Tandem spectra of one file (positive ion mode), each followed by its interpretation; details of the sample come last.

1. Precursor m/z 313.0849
strong (>30%): 166.032 [C8H8NOS+] 208.043 [C10H10NO2S+]
medium (5-30%): 85.029 [C4H5O2+] 130.050 [C5H8NO3+ (piece *CC(NC(C)=O)C(=O)O)] 140.017 [C6H6NOS+] 181.072 182.027 [C8H8NO2S+ (piece *Sc1cc(NC(C)=O)ccc1O)] 194.027 [C9H8NO2S+] 225.070 [C10H13N2O2S+ (loss of C3H4O3)] 271.075 [C11H15N2O4S+ (loss of C2H2O)]
weak (<5%): 162.022 [C5H8NO3S+ (piece *SCC(NC(C)=O)C(=O)O)] 184.043 [C8H10NO2S+ (piece *Sc1cc(NC(C)=O)ccc1O)] 209.046 253.065 [C11H13N2O3S+ (loss of C2H4O2)] 295.074 [C13H15N2O4S+ (loss of H2O)]
ID: [M+H]+ of C13H16N2O5S, probably Acetaminophen mercapturate, CC(=O)Nc1ccc(O)c(SCC(NC(C)=O)C(=O)O)c1. Class: Carboxylic acids and derivatives. tR 1.4 min.
Chance of each structure for C13H16N2O5S [M+H]+: 0.75 Acetaminophen mercapturate, CC(=O)Nc1ccc(O)c(SCC(NC(C)=O)C(=O)O)c1; 0.25 other

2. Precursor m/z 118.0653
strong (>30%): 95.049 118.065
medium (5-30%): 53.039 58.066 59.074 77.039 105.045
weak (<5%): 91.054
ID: Best ion formula, uncertain: C8H8N+. tR 1.5 min.

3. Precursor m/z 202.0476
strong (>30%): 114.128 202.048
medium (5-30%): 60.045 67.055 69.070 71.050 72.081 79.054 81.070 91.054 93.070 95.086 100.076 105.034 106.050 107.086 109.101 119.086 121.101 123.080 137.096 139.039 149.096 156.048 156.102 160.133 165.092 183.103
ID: Best ion formula, uncertain: C9H9NNaO3+. This ion alone may not settle the call. Much of the strong signal is not assigned to this ion. tR 1.5 min.

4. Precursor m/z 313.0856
strong (>30%): 166.032 [C8H8NOS+] 208.043 [C10H10NO2S+]
medium (5-30%): 84.081 [C5H10N+] 85.029 [C4H5O2+] 130.050 [C5H8NO3+ (piece *CC(NC(C)=O)C(=O)O)] 140.017 [C6H6NOS+] 162.022 [C5H8NO3S+ (piece *SCC(NC(C)=O)C(=O)O)] 182.027 [C8H8NO2S+ (piece *Sc1cc(NC(C)=O)ccc1O)] 194.027 [C9H8NO2S+] 225.070 [C10H13N2O2S+ (loss of C3H4O3)] 271.075 [C11H15N2O4S+ (loss of C2H2O)] 295.074 [C13H15N2O4S+ (loss of H2O)]
weak (<5%): 184.043 [C8H10NO2S+ (piece *Sc1cc(NC(C)=O)ccc1O)] 209.046
ID: [M+H]+ of C13H16N2O5S, probably Acetaminophen mercapturate, CC(=O)Nc1ccc(O)c(SCC(NC(C)=O)C(=O)O)c1. Class: Carboxylic acids and derivatives. tR 1.6 min.
Chance of each structure for C13H16N2O5S [M+H]+: 0.75 Acetaminophen mercapturate, CC(=O)Nc1ccc(O)c(SCC(NC(C)=O)C(=O)O)c1; 0.25 other

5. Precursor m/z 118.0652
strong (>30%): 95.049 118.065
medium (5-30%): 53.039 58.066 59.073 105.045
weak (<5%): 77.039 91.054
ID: Best ion formula, uncertain: C8H8N+. tR 1.7 min.

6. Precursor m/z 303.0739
strong (>30%): 85.029 [C4H5O2+] 95.086 [C7H11+] 303.073 [C13H16KN2O4+ (precursor)]
medium (5-30%): 60.081 [C3H10N+] 81.070 [C6H9+] 84.045 [C4H6NO+] 86.032 123.081 [C8H11O+] 130.050 [C5H8NO3+ (piece *C(CCC(N)=O)C(=O)O)] 141.091 [C8H13O2+] 144.102 [C7H14NO2+] 168.048 172.043 197.075 215.085 225.113 243.123 244.027 257.095 261.090 286.037
weak (<5%): 268.027
ID: [M+K]+ of C13H16N2O4, probably Phenylacetylglutamine, NC(=O)CCC(NC(=O)Cc1ccccc1)C(=O)O. Class: Carboxylic acids and derivatives. This ion alone may not settle the call. tR 1.7 min.

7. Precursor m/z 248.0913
strong (>30%): 84.045 [C4H6NO+] 91.054 [C7H7+] 130.050 [C5H8NO3+] 136.076 [C8H10NO+]
medium (5-30%): 102.055 [C4H8NO2+]
weak (<5%): 129.066 137.079
ID: Tentatively N-Phenylacetylglutamic acid, O=C(O)CCC(NC(=O)Cc1ccccc1)C(=O)O or a related isomer (C13H15NO5, [M+H-H2O]+). Class: Carboxylic acids and derivatives. tR 1.7 min.
Chance of each structure for C13H15NO5 [M+H-H2O]+: 0.45 N-Phenylacetylglutamic acid, O=C(O)CCC(NC(=O)Cc1ccccc1)C(=O)O; 0.55 other

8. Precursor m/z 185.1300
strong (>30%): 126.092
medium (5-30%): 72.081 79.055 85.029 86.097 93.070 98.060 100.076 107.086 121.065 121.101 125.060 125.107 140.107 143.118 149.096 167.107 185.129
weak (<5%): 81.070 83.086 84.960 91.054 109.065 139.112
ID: Low-mass fragments fit 143.118 C7H15N2O+, 140.107 C8H14NO+, 126.092 C7H12NO+, 125.107 C7H13N2+, 125.060 C7H9O2+, 121.101 C9H13+, 107.086 C8H11+, 100.076 C5H10NO+, 98.060 C5H8NO+, 93.070 C7H9+, 86.097 C5H12N+, 85.029 C4H5O2+, 79.055 C6H7+, 72.081 C4H10N+. Formula: undetermined. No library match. tR 1.8 min.

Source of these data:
Organism: Homo sapiens
Acquired on: Q Exactive
Preparation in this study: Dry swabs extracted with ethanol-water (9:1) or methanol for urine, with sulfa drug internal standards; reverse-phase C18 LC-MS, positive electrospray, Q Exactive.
Sample: extract: methanol; method: C18 positive ESI, Q Exactive; clinical group: healthy; material: urine
Data set: Amerindians UrbanizationGradient
